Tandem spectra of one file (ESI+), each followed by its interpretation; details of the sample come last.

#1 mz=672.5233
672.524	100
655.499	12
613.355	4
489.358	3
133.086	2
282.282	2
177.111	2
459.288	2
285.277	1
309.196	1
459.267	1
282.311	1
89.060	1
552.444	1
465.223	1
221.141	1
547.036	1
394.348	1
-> Likely formula C34H70O11 ([M+NH4]+, ion C34H74NO11+). This scan alone may not settle the call. RT 2.3 min.
Annotated peaks: 89.060: C4H9O2+; 133.086: C6H13O3+; 177.111: C8H17O4+; 552.444: C29H62NO8+; 655.499: C34H71O11+; 672.524: C34H74NO11+ precursor
Structure candidates for C34H70O11 [M+NH4]+, most likely first: 0.33 CCCCCCCCCCCCCCOCCOCCOCCOCCOCCOCCOCCOCCOCCOCCO; 0.67 something else

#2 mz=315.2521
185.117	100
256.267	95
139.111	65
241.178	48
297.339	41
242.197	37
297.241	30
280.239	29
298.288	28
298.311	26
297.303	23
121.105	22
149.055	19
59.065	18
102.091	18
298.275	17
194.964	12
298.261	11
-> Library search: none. Formula: undetermined. Mass differences fit H2O to 297.241. RT 2.4 min.

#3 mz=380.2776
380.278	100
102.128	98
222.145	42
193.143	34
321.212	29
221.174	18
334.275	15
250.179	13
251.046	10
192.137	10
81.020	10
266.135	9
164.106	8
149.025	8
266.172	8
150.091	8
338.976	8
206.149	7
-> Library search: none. Formula: undetermined. Mass differences fit CH2O2 to 334.275. By mass alone: 102.128 C6H16N+. RT 2.4 min.

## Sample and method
Organism or sample type: Mus musculus
Strain: C57BL/6
Treatment: control diet
Material: dorsal root ganglia
Time: 24 weeks of age
Study: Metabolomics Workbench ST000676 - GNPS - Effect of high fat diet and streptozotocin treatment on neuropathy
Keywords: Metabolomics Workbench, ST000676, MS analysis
